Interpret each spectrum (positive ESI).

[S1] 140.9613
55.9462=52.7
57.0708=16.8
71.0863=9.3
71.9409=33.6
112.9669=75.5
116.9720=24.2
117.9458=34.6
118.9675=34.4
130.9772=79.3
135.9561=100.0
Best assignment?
Reads as inorganic or metal-containing ion. tR 1.5 min.

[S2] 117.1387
56.9656=3.7
58.0660=100.0 [C3H8N+ loss of C3H9N]
69.0707=3.9
71.0691=5.8
84.0814=5.2
86.0970=68.0 [C5H12N+ loss of CH5N]
100.0246=4.5
100.1124=50.6 [C6H14N+ loss of NH3]
105.0034=3.9
117.1387=6.2 [C6H17N2+ precursor]
What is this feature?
Likely formula C6H16N2 ([M+H]+, ion C6H17N2+). Likely class: Organonitrogen compounds. tR 1.6 min.

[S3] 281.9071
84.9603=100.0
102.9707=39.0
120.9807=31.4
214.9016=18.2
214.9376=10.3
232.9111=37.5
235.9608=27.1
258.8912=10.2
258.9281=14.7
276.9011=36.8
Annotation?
Reads as inorganic or metal-containing ion. tR 1.6 min.

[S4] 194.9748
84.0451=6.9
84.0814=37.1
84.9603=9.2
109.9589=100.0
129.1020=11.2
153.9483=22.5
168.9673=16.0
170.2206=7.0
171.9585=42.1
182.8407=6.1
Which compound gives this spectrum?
Reads as inorganic or metal-containing ion. tR 1.6 min.

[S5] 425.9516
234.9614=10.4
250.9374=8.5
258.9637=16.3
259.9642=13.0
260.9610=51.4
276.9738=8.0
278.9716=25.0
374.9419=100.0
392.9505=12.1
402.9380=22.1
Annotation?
Reads as inorganic or metal-containing ion. tR 1.6 min.

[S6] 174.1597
58.0660=77.7 [C3H8N+]
70.0659=29.1 [C4H8N+]
72.0815=23.9 [C4H10N+]
84.0451=31.9 [C4H6NO+ loss of C4H14N2]
84.0814=100.0 [C5H10N+ loss of C3H10N2O]
129.1021=44.3 [C6H13N2O+ loss of C2H7N]
130.0861=37.3
132.9027=76.3
147.1126=26.4
150.9650=17.9
What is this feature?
Best ion formula, uncertain: C8H20N3O+. Likely class: Carboxylic acids and derivatives. tR 1.6 min.

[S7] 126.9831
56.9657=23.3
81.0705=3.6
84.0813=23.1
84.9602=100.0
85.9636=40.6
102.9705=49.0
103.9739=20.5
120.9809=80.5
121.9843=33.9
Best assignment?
Reads as inorganic or metal-containing ion. tR 1.6 min.

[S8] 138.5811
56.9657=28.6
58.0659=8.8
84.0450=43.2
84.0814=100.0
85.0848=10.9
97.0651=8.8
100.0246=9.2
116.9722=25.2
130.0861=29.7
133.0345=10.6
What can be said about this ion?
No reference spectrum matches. Formula: undetermined. tR 1.6 min.

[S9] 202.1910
72.0815=100.0 [C4H10N+]
84.0451=27.8 [C4H6NO+]
84.0813=89.2 [C5H10N+]
84.9603=49.6
114.0915=29.8 [C6H12NO+ loss of C4H12N2]
120.9811=34.7
129.1022=29.4 [C6H13N2O+ loss of C4H11N]
185.1646=49.9 [C10H21N2O+ loss of NH3]
191.9895=68.7
202.1905=54.6 [C10H24N3O+ precursor]
Which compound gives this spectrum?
Best ion formula, uncertain: C10H24N3O+. tR 1.6 min.
Structure candidates for C10H23N3O [M+H]+, most likely first: N-[4-(4-aminobutylamino)butyl]acetamide, CC(=O)NCCCCNCCCCN, p=0.29 | none of these, p=0.71

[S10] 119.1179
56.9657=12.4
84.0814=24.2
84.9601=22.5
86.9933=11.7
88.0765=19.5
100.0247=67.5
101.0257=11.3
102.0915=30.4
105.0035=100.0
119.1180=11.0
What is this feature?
Best ion formula, uncertain: C5H15N2O+. This spectrum alone may not be enough to confirm it. Much of the strong signal is not assigned to this ion. tR 1.6 min.

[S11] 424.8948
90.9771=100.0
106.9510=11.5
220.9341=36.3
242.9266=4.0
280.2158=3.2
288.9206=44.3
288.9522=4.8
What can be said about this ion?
Reads as inorganic or metal-containing ion. tR 1.7 min.

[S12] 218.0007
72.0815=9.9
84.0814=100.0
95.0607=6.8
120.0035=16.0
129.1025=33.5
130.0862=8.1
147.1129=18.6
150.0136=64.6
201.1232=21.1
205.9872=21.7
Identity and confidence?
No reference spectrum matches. Formula: undetermined. tR 1.7 min.

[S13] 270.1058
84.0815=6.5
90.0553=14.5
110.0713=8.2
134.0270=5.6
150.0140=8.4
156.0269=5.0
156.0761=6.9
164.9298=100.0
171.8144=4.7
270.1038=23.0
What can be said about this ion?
Ion formula C9H17N3NaO5+; adduct and structure open. Another ion of the same compound would help confirm this. Much of the strong signal is not assigned to this ion. tR 1.8 min.

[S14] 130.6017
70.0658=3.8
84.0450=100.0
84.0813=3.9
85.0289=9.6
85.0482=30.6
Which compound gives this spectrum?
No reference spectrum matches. Formula: undetermined. tR 1.8 min.

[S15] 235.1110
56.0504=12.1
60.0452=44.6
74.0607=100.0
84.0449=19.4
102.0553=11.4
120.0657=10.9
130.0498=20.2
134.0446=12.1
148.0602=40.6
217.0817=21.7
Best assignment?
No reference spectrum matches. Formula: undetermined. By mass alone: 130.0498 C5H8NO3+, 120.0657 C4H10NO3+, 102.0553 C4H8NO2+, 84.0449 C4H6NO+, 74.0607 C3H8NO+. tR 1.8 min.

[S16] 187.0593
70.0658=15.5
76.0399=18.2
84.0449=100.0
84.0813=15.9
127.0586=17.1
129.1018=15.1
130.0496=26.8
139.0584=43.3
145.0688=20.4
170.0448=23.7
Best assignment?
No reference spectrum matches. Formula: undetermined. By mass alone: 84.0449 C4H6NO+, 76.0399 C2H6NO2+. tR 1.9 min.

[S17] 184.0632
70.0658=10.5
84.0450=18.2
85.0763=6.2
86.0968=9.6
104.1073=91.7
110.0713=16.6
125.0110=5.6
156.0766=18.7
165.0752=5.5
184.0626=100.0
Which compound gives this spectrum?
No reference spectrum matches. Ranked ion formulas (unconfirmed): C5H14NO4S+, score 0.52. Assuming C5H14NO4S+: main product ions: 104.1073 C5H14NO+, 86.0968 C5H12N+, 84.0450 C4H6NO+, 70.0658 C4H8N+. Precursor loses SO3 to 104.1073. tR 1.9 min.

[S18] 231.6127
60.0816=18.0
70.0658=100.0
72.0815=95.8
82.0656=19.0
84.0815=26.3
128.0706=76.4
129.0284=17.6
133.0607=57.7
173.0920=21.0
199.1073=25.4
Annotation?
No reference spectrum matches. Formula: undetermined. tR 1.9 min.

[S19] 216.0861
70.0658=18.6 [C4H8N+]
71.0693=12.3
74.0607=51.1 [C3H8NO+]
75.0640=24.9
82.0657=10.1 [C5H8N+]
116.0707=96.2 [C5H10NO2+]
117.0741=100.0
128.0705=75.5 [C6H10NO2+ loss of C3H4O3]
172.0966=54.8 [C8H14NO3+ loss of CO2]
200.1106=10.9
Identity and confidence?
Likely formula C9H13NO5 ([M+H]+, ion C9H14NO5+). tR 2.2 min.

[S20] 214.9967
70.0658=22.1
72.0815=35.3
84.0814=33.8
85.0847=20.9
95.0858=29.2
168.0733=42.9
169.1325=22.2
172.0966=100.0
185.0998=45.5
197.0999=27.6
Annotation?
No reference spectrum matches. Formula: undetermined. tR 2.2 min.

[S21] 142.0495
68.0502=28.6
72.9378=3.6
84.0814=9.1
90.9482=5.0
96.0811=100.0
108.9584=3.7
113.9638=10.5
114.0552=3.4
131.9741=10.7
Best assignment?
Ion formula C6H8NO3+; adduct and structure open. Another ion of the same compound would help confirm this. tR 2.2 min.

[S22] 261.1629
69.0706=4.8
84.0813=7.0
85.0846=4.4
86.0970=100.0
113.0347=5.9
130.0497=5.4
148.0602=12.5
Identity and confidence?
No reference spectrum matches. Ranked ion formulas (unconfirmed): C12H25N2O2S+, score 0.38. By mass alone: 86.0970 C5H12N+, 84.0813 C5H10N+. tR 2.3 min.

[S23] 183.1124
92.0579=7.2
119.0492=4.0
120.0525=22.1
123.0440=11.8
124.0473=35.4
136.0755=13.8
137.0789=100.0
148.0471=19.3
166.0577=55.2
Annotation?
Best ion formula, uncertain: C9H15N2O2+. Much of the strong signal is not assigned to this ion. tR 2.3 min.

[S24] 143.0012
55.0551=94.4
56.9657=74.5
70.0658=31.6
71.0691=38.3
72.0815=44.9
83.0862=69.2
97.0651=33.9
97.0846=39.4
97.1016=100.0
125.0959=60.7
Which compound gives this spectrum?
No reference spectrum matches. Formula: undetermined. tR 2.3 min.

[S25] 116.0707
70.0659=100.0 [C4H8N+ loss of CH2O2]
74.0242=3.1
74.9383=8.5
92.9486=13.9
93.0370=5.4
110.9587=8.8
116.0707=41.8 [C5H10NO2+ precursor]
Annotation?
[M+H]+ of C5H9NO2; probably Proline, O=C(O)C1CCCN1 or a near isomer. tR 2.6 min.
Structure candidates for C5H9NO2 [M+H]+, most likely first: Proline, O=C(O)C1CCCN1, p=0.48 | none of these, p=0.52

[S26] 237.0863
74.0244=13.3 [C2H4NO2+]
129.0882=5.3
146.0599=100.0 [C9H8NO+ loss of C2H5NO3]
156.9985=4.5
170.2189=6.6
237.0858=11.5 [C11H13N2O4+ precursor]
Which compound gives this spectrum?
Likely formula C11H12N2O4 ([M+H]+, ion C11H13N2O4+). tR 3.0 min.
Structure candidates for C11H12N2O4 [M+H]+, most likely first: Formylkynurenine, NC(CC(=O)c1ccccc1NC=O)C(=O)O, p=0.44 | 2-amino-3-[(3S)-3-hydroperoxyindol-3-yl]propanoic acid, NC(CC1(OO)C=Nc2ccccc21)C(=O)O, p=0.12 | 3-(3-hydroxy-2-oxo-2,3-dihydro-1H-indol-3-yl)-alanine, NC(CC1(O)C(=O)Nc2ccccc21)C(=O)O, p=0.08 | none of these, p=0.36

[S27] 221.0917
130.0647=36.8 [C9H8N+ loss of C2H5NO3]
132.0442=25.8 [C8H6NO+ loss of C3H7NO2]
157.0759=32.1 [C10H9N2+ loss of CH2O2 + H2O]
158.0597=52.9 [C10H8NO+ loss of CH5NO2]
175.0860=100.0
203.0812=25.6 [C11H11N2O2+ loss of H2O]
204.0652=11.6 [C11H10NO3+ loss of NH3]
221.0923=18.4 [C11H13N2O3+ precursor]
Best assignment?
Likely formula C11H12N2O3 ([M+H]+, ion C11H13N2O3+). tR 3.4 min.
Structure candidates for C11H12N2O3 [M+H]+, most likely first: Oxindolylalanine, NC(CC1C(=O)Nc2ccccc21)C(=O)O, p=0.57 | O=C(O)C1CC2c3ccccc3NOC2N1, p=0.04 | 2-(3-amino-2-oxo-3,4-dihydro-1H-quinolin-4-yl)acetic acid, NC1C(=O)Nc2ccccc2C1CC(=O)O, p=0.04 | O=C(O)C1CC2(O)c3ccccc3NC2N1, p=0.03 | none of these, p=0.32

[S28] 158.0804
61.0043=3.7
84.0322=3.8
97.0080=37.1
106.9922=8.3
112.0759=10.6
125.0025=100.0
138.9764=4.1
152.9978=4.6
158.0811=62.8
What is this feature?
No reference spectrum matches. Formula: undetermined. Precursor loses CH2O2 to 112.0759. By mass alone: 112.0759 C6H10NO+. tR 4.0 min.

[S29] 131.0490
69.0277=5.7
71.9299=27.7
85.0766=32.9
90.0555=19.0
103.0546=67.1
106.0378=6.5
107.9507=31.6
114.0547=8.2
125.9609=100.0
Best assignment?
Tentatively Cinnamic acid, O=C(O)C=Cc1ccccc1 (C9H8O2, [M+H-H2O]+). Much of the strong signal is not assigned to this ion. tR 4.3 min.

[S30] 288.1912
67.9940=5.4
72.0815=53.2 [C4H10N+]
81.9868=6.4
86.0970=100.0 [C5H12N+]
92.0128=9.5
92.8611=7.5
112.8860=7.1
185.1649=35.4 [C10H21N2O+]
189.1222=7.8
213.1597=13.6 [C11H21N2O2+ loss of C2H5NO2]
Identity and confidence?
[M+H]+ of C13H25N3O4; a weak lead is Ile-Val-Gly, CCC(C)C(N)C(=O)NC(C(=O)NCC(=O)O)C(C)C or something close to it. tR 4.5 min.
Structure candidates for C13H25N3O4 [M+H]+, most likely first: Ile-Val-Gly, CCC(C)C(N)C(=O)NC(C(=O)NCC(=O)O)C(C)C, p=0.43 | Val-Ile-Gly, CCC(C)C(NC(=O)C(N)C(C)C)C(=O)NCC(=O)O, p=0.04 | none of these, p=0.53

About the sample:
Acquired on: Q Exactive
Study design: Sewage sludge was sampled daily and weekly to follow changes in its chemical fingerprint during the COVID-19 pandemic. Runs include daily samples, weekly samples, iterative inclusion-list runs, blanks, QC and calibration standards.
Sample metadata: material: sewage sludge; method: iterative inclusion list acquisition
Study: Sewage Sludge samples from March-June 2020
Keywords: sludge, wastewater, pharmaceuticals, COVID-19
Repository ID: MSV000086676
